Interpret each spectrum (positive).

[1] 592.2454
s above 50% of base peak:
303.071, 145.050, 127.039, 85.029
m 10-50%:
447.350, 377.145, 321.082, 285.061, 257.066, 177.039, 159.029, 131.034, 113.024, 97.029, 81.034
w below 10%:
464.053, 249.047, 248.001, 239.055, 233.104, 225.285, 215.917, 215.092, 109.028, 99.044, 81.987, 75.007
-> Best ion formula, uncertain: C22H42NO17+. Estimated probability 0.82. Observed at 0.8 min.
Structure candidates for C22H38O17 [M+NH4]+, most likely first: CCCC(=O)OCC1OC(CO)(OC2OC(CO)C(O)C(O)C2O)C(OC2OC(CO)C(O)C(O)C2O)C1O, p=14%; CC(C)C(=O)OC1C(OC2(CO)OC(CO)C(O)C2O)OC(COC2OC(CO)C(O)C(O)C2O)C(O)C1O, p=8%; CCCC(=O)OCC1(OC2OC(COC3OC(CO)C(O)C(O)C3O)C(O)C(O)C2O)OC(CO)C(O)C1O, p=6%; not listed, p=72%
Assigned peaks: 75.007 C2H3O3+; 81.034 C5H5O+; 85.029 C4H5O2+; 97.029 C5H5O2+; 99.044 C5H7O2+; 109.028 C6H5O2+; 113.024 C5H5O3+; 127.039 C6H7O3+; 131.034 C5H7O4+; 145.050 C6H9O4+; 159.029 C6H7O5+; 177.039 C6H9O6+; 215.092 C10H15O5+; 239.055 C11H11O6+; 257.066 C11H13O7+; 285.061 C12H13O8+; 303.071 C12H15O9+; 321.082 C12H17O10+

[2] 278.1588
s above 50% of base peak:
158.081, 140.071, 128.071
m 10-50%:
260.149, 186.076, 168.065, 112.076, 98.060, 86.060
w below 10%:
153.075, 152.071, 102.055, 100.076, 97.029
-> Precursor loses H2O to 260.149. Formula candidates: C12H24NO6+ (score 0.72, explains 83%). If right, neutral C12H23NO6, [M+H]+. Under C12H24NO6+: assigned ions: 260.149 C12H22NO5+, 158.081 C7H12NO3+, 152.071 C8H10NO2+, 140.071 C7H10NO2+, 128.071 C6H10NO2+, 112.076 C6H10NO+, 102.055 C4H8NO2+, 100.076 C5H10NO+, 98.060 C5H8NO+, 97.029 C5H5O2+, 86.060 C4H8NO+. Observed at 0.9 min.

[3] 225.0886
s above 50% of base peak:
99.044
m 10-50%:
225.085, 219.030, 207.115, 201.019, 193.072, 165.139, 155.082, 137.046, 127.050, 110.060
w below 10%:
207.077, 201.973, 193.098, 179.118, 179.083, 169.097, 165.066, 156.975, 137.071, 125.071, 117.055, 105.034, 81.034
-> The ion is C13H14NaO2+. This ion alone may not settle the call. Observed at 0.5 min.

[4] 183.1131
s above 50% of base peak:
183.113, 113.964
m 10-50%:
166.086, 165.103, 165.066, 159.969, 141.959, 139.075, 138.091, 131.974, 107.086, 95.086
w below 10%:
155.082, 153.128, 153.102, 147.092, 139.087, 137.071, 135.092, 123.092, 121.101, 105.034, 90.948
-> Best ion formula, uncertain: C9H15N2O2+. A better scan would help confirm this. Observed at 0.8 min.

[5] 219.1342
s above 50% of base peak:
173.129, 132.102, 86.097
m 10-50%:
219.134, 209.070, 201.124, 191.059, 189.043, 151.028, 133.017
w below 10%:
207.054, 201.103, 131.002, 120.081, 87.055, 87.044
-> [M+H]+ of C9H18N2O4; a weak lead is Serylleucine, CC(C)CC(NC(=O)C(N)CO)C(=O)O or something close to it. Estimated probability 0.68. Observed at 0.6 min.
Structure candidates for C9H18N2O4 [M+H]+, most likely first: Serylleucine, CC(C)CC(NC(=O)C(N)CO)C(=O)O, p=68%; Ser-Ile, CCC(C)C(NC(=O)C(N)CO)C(=O)O, p=5%; not listed, p=27%
Assigned peaks: 86.097 C5H12N+ loss of C4H7NO4; 87.044 C4H7O2+ loss of C5H12N2O2; 87.055 C3H7N2O+ loss of C6H12O3; 120.081 C8H10N+ loss of CH9NO4; 132.102 C6H14NO2+ loss of C3H5NO2; 173.129 C8H17N2O2+ loss of CH2O2; 201.124 C9H17N2O3+ loss of H2O; 219.134 precursor

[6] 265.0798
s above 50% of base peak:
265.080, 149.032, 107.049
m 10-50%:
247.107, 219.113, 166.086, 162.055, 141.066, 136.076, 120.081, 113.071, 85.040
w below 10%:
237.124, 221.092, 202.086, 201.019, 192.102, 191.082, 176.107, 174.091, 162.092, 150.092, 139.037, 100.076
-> [M+Na]+ of C10H14N2O5; probably Thymidine, Cc1cn(C2CC(O)C(CO)O2)c(=O)[nH]c1=O or a near isomer. Estimated probability 0.73. Observed at 0.5 min.
Structure candidates for C10H14N2O5 [M+Na]+, most likely first: Thymidine, Cc1cn(C2CC(O)C(CO)O2)c(=O)[nH]c1=O, p=36%; Cc1cn(C2OCC(O)C2CO)c(=O)nc1O, p=3%; not listed, p=61%
Assigned peaks: 85.040 C3H5N2O+ loss of C7H9NaO4; 100.076 C5H10NO+ loss of C5H4NNaO4; 107.049 C7H7O+ loss of C3H7N2NaO4; 113.071 C5H9N2O+ loss of C5H5NaO4; 120.081 C8H10N+ loss of C2H4NNaO5; 136.076 C8H10NO+ loss of C2H4NNaO4; 139.037 C5H8NaO3+ loss of C5H6N2O2; 141.066 C6H9N2O2+ loss of C4H5NaO3; 149.032 C5H6N2NaO2+ loss of C5H8O3; 150.092 C9H12NO+ loss of CH2NNaO4; 162.055 C9H8NO2+ loss of CH6NNaO3; 166.086 C9H12NO2+ loss of CH2NNaO3; 191.082 C10H11N2O2+ loss of H3NaO3; 265.080 precursor

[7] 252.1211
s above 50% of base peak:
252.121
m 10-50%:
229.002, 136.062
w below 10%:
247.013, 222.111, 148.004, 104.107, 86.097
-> Precursor loses CH2O to 222.111. Fragments with one fitting formula: 104.107 C5H14NO+, 86.097 C5H12N+. Observed at 0.8 min.

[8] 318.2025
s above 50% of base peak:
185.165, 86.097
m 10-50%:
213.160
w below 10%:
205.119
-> [M+H]+ of C14H27N3O5; a weak lead is Ile-Ser-Val, CCC(C)C(N)C(=O)NC(CO)C(=O)NC(C(=O)O)C(C)C or something close to it. Estimated probability 0.51. Observed at 0.6 min.
Assigned peaks: 86.097 C5H12N+; 185.165 C10H21N2O+ loss of C4H7NO4; 205.119 C8H17N2O4+ loss of C6H11NO; 213.160 C11H21N2O2+ loss of C3H7NO3

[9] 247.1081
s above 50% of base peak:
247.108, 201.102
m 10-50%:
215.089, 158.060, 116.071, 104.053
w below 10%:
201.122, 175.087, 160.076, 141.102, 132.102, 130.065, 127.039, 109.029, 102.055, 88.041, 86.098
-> C13H15N2O3+; most likely C13H14N2O3 as [M+H]+. No structure assigned. Likely class: Carboxylic acids and derivatives. Estimated probability 0.89. Observed at 0.7 min.
Structure candidates for C13H14N2O3 [M+H]+, most likely first: CC1NC(C(=O)O)CC12C(=O)Nc1ccccc12 (in silico), p=13%; not listed, p=87%
Assigned peaks: 102.055 C4H8NO2+ loss of C9H7NO; 109.029 C6H5O2+ loss of C7H10N2O; 116.071 C5H10NO2+ loss of C8H5NO; 127.039 C6H7O3+ loss of C7H8N2; 130.065 C9H8N+ loss of C4H7NO3; 158.060 C10H8NO+ loss of C3H7NO2; 160.076 C10H10NO+ loss of C3H5NO2; 175.087 C10H11N2O+ loss of C3H4O2; 201.102 C12H13N2O+ loss of CH2O2; 247.108 precursor

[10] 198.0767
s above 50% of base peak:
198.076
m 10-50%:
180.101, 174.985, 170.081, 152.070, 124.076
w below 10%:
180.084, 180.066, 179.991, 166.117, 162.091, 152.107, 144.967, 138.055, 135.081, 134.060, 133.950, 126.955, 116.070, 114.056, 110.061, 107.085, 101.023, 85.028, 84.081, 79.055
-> Best ion formula, uncertain: C9H12NO4+. Estimated probability 0.84. Observed at 0.8 min.
Structure candidates for C9H11NO4 [M+H]+, most likely first: 2-(4-hydroxy-3,5-dimethyl-6-oxo-1H-pyridin-2-yl)acetic acid, Cc1c(O)nc(CC(=O)O)c(C)c1O, p=14%; not listed, p=86%
Assigned peaks: 79.055 C6H7+ loss of C3H5NO4; 84.081 C5H10N+ loss of C4H2O4; 85.028 C4H5O2+ loss of C5H7NO2; 101.023 C4H5O3+ loss of C5H7NO; 107.085 C8H11+ loss of CHNO4; 110.061 C6H8NO+ loss of C3H4O3; 114.056 C5H8NO2+ loss of C4H4O2; 116.070 C5H10NO2+ loss of C4H2O2; 124.076 C7H10NO+ loss of C2H2O3; 134.060 C8H8NO+ loss of CH2O2 + H2O; 138.055 C7H8NO2+ loss of C2H4O2; 152.070 C8H10NO2+ loss of CH2O2; 170.081 C8H12NO3+ loss of CO; 180.066 C9H10NO3+ loss of H2O; 198.076 precursor

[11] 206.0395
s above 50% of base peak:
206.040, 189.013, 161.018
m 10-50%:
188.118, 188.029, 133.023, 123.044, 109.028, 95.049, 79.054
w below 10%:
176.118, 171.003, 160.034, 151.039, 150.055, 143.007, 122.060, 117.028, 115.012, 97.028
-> Best ion formula, uncertain: C8H11ClNO3+. The selected precursor is its M+2 isotope peak. Observed at 0.7 min.

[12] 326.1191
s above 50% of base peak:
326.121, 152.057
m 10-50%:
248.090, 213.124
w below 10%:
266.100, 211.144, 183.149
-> Formula candidates: C11H24N3O4S2+ (score 0.09, explains 100%). Observed at 0.8 min.

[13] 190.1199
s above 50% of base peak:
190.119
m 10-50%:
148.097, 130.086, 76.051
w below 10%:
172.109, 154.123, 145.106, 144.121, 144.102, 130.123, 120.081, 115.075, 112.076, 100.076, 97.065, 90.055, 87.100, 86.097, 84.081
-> Precursor loses H2O to 172.109. Fragments with one fitting formula: 154.123 C9H16NO+, 148.097 C6H14NO3+, 144.102 C7H14NO2+, 130.086 C6H12NO2+, 112.076 C6H10NO+, 100.076 C5H10NO+, 90.055 C3H8NO2+, 86.097 C5H12N+, 84.081 C5H10N+. Commonly read as 84.081 (lysine or pipecolate immonium), though other structures fit. Observed at 0.6 min.

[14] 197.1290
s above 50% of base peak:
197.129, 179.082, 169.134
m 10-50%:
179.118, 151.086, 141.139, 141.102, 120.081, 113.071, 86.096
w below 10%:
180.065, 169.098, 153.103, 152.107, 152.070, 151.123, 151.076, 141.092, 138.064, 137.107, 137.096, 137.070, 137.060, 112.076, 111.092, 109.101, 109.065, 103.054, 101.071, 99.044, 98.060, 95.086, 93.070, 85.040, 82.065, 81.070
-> Best ion formula, uncertain: C10H17N2O2+. Estimated probability 0.77. Observed at 0.7 min.
Assigned peaks: 81.070 C6H9+ loss of C4H8N2O2; 82.065 C5H8N+ loss of C5H9NO2; 85.040 C3H5N2O+ loss of C7H12O; 86.096 C5H12N+ loss of C5H5NO2; 93.070 C7H9+ loss of C3H8N2O2; 95.086 C7H11+ loss of C3H6N2O2; 98.060 C5H8NO+ loss of C5H9NO; 99.044 C5H7O2+ loss of C5H10N2; 101.071 C4H9N2O+ loss of C6H8O; 103.054 C8H7+ loss of C2H10N2O2; 109.065 C7H9O+ loss of C3H8N2O; 109.101 C8H13+ loss of C2H4N2O2; 111.092 C6H11N2+ loss of C4H6O2; 112.076 C6H10NO+ loss of C4H7NO; 113.071 C5H9N2O+ loss of C5H8O; 120.081 C8H10N+ loss of C2H7NO2; 137.060 C8H9O2+ loss of C2H8N2; 137.096 C9H13O+ loss of CH4N2O; 137.107 C8H13N2+ loss of C2H4O2; 141.102 C7H13N2O+ loss of C3H4O; 141.139 C8H17N2+ loss of C2O2; 151.076 C9H11O2+ loss of CH6N2; 151.086 C8H11N2O+ loss of C2H6O; 151.123 C9H15N2+ loss of CH2O2; 152.070 C8H10NO2+ loss of C2H7N; 152.107 C9H14NO+ loss of CH3NO; 153.103 C8H13N2O+ loss of C2H4O; 169.098 C8H13N2O2+ loss of C2H4; 169.134 C9H17N2O+ loss of CO; 179.118 C10H15N2O+ loss of H2O; 197.129 precursor

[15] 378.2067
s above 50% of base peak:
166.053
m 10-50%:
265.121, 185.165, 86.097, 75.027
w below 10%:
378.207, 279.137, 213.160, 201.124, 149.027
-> C16H32N3O5S+; most likely C16H31N3O5S as [M+H]+. No structure assigned. Estimated probability 0.86. Observed at 0.6 min.
Structure candidates for C16H31N3O5S [M+H]+, most likely first: CC(C)CC(N)C(=O)NC(C(=O)NC(CCS(C)=O)C(=O)O)C(C)C (in silico), p=12%; CCC(C)C(N)C(=O)NC(C(=O)NC(CCS(C)=O)C(=O)O)C(C)C (in silico), p=7%; not listed, p=81%
Assigned peaks: 75.027 C3H7S+; 86.097 C5H12N+; 149.027 C5H9O3S+; 166.053 C5H12NO3S+; 185.165 C10H21N2O+ loss of C6H11NO4S; 201.124 C9H17N2O3+ loss of C7H15NO2S; 213.160 C11H21N2O2+ loss of C5H11NO3S; 265.121 C10H21N2O4S+ loss of C6H11NO; 279.137 C11H23N2O4S+ loss of C5H9NO; 378.207 precursor

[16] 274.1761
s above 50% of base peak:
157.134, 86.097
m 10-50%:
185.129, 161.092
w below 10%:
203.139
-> C12H24N3O4+; most likely C12H23N3O4 as [M+H]+. No structure assigned. Likely class: Polypeptides. Estimated probability 1.00. Observed at 0.6 min.
Structure candidates for C12H23N3O4 [M+H]+, most likely first: Ile-Ala-Ala, CCC(C)C(N)C(=O)NC(C)C(=O)NC(C)C(=O)O, p=13%; Leu-Ala-Ala, CC(C)CC(N)C(=O)NC(C)C(=O)NC(C)C(=O)O, p=7%; Ala-Ile-Ala, CCC(C)C(NC(=O)C(C)N)C(=O)NC(C)C(=O)O, p=5%; Ala-Leu-Ala, CC(C)CC(NC(=O)C(C)N)C(=O)NC(C)C(=O)O, p=3%; not listed, p=72%
Assigned peaks: 86.097 C5H12N+ loss of C7H12N2O4; 157.134 C8H17N2O+ loss of C4H7NO3; 161.092 C6H13N2O3+ loss of C6H11NO; 185.129 C9H17N2O2+ loss of C3H7NO2; 203.139 C9H19N2O3+ loss of C3H5NO

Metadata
Organism: Amycolatopsis
Acquired on: Q-Exactive
Preparation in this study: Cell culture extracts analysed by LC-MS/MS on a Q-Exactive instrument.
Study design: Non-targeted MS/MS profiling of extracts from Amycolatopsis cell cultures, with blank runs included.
Material: cell culture extract
Method: Q-Exactive LC-MS/MS
Study: Amycolatopsis Extracts
